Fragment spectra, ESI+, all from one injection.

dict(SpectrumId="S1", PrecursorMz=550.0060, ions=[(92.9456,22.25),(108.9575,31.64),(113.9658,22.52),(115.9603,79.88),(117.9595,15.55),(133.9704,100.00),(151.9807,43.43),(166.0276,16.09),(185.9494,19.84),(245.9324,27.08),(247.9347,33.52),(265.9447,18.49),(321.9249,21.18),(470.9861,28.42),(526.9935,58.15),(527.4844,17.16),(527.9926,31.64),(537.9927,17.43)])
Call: Reads as inorganic or metal-containing ion. RT 11.4 min.

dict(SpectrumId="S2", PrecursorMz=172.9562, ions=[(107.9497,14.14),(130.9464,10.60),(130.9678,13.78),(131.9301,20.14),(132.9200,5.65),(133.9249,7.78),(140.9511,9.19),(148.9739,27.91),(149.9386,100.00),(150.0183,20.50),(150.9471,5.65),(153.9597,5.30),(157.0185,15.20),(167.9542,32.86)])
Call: Reads as inorganic or metal-containing ion. RT 11.4 min.

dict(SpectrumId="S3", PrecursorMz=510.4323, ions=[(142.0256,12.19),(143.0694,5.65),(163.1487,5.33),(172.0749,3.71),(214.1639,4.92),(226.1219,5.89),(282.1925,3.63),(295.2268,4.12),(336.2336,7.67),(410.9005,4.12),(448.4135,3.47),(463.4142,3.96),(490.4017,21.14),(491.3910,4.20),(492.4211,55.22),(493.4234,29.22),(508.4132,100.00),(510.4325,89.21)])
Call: Neutral losses: H2O to 492.4211. Low-mass fragments fit 143.0694 C7H11O3+. No formula scored well. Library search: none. RT 11.8 min.

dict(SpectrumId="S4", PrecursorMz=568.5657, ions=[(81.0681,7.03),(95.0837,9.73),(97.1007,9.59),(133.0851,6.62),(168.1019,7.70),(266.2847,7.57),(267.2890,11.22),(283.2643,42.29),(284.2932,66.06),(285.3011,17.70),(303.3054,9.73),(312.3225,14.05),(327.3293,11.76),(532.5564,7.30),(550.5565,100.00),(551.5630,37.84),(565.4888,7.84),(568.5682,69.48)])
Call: Low-mass fragments fit 168.1019 C9H14NO2+, 133.0851 C6H13O3+, 97.1007 C7H13+. No formula scored well. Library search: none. RT 12.0 min.

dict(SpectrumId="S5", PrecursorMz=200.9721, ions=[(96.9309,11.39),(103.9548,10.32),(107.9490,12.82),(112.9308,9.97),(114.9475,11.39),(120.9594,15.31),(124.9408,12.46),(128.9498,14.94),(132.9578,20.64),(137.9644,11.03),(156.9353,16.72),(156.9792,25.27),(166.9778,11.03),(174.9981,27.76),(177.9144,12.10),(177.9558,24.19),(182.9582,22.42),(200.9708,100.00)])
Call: Reads as inorganic or metal-containing ion. RT 12.3 min.

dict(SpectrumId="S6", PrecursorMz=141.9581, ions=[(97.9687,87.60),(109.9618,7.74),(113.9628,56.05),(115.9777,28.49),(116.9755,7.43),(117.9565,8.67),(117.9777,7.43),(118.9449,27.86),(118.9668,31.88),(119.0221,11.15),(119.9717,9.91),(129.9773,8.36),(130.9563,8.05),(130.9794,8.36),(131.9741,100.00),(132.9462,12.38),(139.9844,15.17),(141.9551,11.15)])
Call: Reads as inorganic or metal-containing ion. RT 12.7 min.

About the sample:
Organism or sample type: Homo sapiens
MS platform: maXis
Study design: Stool or swab samples from American Gut Project participants were compared by dietary plant diversity: people eating more than 30 types of plants per week versus fewer than 10. Untargeted LC-MS data were processed with MZmine for feature-based molecular networking.
Treatment: diet with fewer than 10 types of plants
Method: maXis QTOF LC-MS
Data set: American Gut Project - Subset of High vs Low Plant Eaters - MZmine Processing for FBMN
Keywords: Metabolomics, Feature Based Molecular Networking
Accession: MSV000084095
